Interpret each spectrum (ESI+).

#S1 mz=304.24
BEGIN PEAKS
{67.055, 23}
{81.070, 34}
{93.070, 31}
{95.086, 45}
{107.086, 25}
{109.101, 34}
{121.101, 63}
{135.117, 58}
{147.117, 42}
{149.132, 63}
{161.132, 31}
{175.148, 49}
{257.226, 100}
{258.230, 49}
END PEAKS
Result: By mass alone: 149.132 C11H17+, 109.101 C8H13+, 107.086 C8H11+, 95.086 C7H11+, 93.070 C7H9+, 81.070 C6H9+, 67.055 C5H7+. Observed at 6.2 min.

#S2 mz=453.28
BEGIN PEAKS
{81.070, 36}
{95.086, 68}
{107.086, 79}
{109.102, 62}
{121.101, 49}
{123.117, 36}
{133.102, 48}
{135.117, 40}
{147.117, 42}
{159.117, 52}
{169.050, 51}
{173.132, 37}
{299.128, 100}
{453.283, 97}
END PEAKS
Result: By mass alone: 169.050 C8H9O4+, 159.117 C12H15+, 109.102 C8H13+, 107.086 C8H11+, 95.086 C7H11+, 81.070 C6H9+. Observed at 6.2 min.

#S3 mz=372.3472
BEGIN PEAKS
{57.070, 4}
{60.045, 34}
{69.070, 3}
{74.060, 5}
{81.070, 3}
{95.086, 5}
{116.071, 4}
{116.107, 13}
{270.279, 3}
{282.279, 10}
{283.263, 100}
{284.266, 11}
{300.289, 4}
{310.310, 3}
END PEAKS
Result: By mass alone: 116.107 C6H14NO+, 60.045 C2H6NO+. Observed at 6.1 min.

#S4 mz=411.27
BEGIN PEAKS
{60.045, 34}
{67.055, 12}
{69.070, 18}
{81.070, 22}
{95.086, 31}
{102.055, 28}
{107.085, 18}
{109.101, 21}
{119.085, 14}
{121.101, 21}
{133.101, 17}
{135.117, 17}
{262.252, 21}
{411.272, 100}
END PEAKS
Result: By mass alone: 119.085 C9H11+, 109.101 C8H13+, 107.085 C8H11+, 102.055 C4H8NO2+, 95.086 C7H11+, 81.070 C6H9+, 69.070 C5H9+, 67.055 C5H7+, 60.045 C2H6NO+. Observed at 6.2 min.

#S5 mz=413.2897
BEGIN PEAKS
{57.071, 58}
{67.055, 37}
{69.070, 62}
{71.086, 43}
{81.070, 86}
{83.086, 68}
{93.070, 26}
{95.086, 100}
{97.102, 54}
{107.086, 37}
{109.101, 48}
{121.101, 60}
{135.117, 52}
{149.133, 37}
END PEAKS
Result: By mass alone: 149.133 C11H17+, 109.101 C8H13+, 107.086 C8H11+, 97.102 C7H13+, 95.086 C7H11+, 93.070 C7H9+, 83.086 C6H11+, 81.070 C6H9+, 71.086 C5H11+, 69.070 C5H9+, 67.055 C5H7+. Observed at 6.2 min.

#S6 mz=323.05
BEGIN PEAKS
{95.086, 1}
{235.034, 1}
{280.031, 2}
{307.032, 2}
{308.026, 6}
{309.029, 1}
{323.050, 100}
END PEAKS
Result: By mass alone: 95.086 C7H11+. Observed at 6.2 min.

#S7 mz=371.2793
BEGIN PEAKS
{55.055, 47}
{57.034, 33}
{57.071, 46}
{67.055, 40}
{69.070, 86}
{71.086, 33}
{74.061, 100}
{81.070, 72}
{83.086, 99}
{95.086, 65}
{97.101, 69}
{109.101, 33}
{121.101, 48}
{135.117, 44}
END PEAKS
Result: By mass alone: 109.101 C8H13+, 97.101 C7H13+, 95.086 C7H11+, 83.086 C6H11+, 81.070 C6H9+, 74.061 C3H8NO+, 71.086 C5H11+, 69.070 C5H9+, 67.055 C5H7+. Observed at 6.2 min.

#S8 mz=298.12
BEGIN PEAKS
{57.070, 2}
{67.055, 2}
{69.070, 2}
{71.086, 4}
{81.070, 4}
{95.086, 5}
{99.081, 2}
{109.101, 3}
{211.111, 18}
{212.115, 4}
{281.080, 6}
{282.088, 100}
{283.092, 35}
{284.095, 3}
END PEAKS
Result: Probably not a sample metabolite as such: calcium adduct ion, CaC12H22N2O4+. (p = 0.60). Observed at 6.1 min.

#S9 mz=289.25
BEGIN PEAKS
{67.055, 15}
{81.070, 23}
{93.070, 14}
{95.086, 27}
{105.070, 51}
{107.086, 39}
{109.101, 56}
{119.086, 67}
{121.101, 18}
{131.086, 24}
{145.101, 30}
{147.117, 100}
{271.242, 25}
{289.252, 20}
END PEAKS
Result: By mass alone: 109.101 C8H13+, 95.086 C7H11+, 81.070 C6H9+, 67.055 C5H7+. Observed at 6.1 min.

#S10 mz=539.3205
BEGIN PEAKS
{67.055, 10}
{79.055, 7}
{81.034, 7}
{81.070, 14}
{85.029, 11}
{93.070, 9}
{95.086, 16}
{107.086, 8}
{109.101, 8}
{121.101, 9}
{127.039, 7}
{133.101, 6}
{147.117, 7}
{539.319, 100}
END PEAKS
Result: By mass alone: 127.039 C6H7O3+, 109.101 C8H13+, 107.086 C8H11+, 95.086 C7H11+, 93.070 C7H9+, 85.029 C4H5O2+, 81.070 C6H9+, 81.034 C5H5O+, 79.055 C6H7+, 67.055 C5H7+. Observed at 6.2 min.

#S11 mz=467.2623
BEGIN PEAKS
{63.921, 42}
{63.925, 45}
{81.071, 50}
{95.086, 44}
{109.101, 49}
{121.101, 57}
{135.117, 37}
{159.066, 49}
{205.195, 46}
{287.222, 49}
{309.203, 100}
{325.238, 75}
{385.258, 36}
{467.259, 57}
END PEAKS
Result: By mass alone: 159.066 C7H11O4+, 109.101 C8H13+, 95.086 C7H11+, 81.071 C6H9+. Observed at 6.2 min.

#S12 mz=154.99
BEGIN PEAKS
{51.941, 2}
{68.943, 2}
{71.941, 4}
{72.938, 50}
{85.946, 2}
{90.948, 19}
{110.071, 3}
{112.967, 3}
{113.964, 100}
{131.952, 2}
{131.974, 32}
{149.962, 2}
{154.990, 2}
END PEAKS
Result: Likely inorganic or metal-containing ion. (p = 0.80). Observed at 6.1 min.

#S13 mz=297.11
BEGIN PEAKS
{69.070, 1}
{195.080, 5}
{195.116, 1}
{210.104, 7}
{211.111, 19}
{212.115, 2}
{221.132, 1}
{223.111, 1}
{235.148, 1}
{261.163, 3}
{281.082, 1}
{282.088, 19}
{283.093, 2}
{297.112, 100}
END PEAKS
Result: By mass alone: 69.070 C5H9+. Observed at 6.1 min.

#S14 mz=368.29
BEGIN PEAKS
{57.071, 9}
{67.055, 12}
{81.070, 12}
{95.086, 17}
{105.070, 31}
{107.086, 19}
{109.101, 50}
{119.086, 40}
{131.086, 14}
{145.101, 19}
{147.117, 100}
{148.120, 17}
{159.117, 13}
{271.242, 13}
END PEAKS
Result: By mass alone: 159.117 C12H15+, 145.101 C11H13+, 131.086 C10H11+, 119.086 C9H11+, 109.101 C8H13+, 107.086 C8H11+, 105.070 C8H9+, 95.086 C7H11+, 81.070 C6H9+, 67.055 C5H7+, 57.071 C4H9+. Observed at 6.1 min.

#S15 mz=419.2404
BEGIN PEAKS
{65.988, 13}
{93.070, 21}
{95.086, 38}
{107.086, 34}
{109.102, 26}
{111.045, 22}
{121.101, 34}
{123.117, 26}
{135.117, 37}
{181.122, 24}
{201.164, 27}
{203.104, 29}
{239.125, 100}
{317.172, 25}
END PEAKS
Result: By mass alone: 111.045 C6H7O2+, 109.102 C8H13+, 107.086 C8H11+, 95.086 C7H11+, 93.070 C7H9+. Observed at 6.1 min.

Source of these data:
Species: Euphorbiaceae
Mass spectrometer: Q-Exactive Plus
Preparation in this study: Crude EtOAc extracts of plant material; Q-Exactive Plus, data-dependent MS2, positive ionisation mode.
Setting: New Caledonia
Material: plant crude extract
Method: Q-Exactive Plus, ddMS2, positive mode
Extract: ethyl acetate
Data set: New Caledonian Euphorbiaceae part1
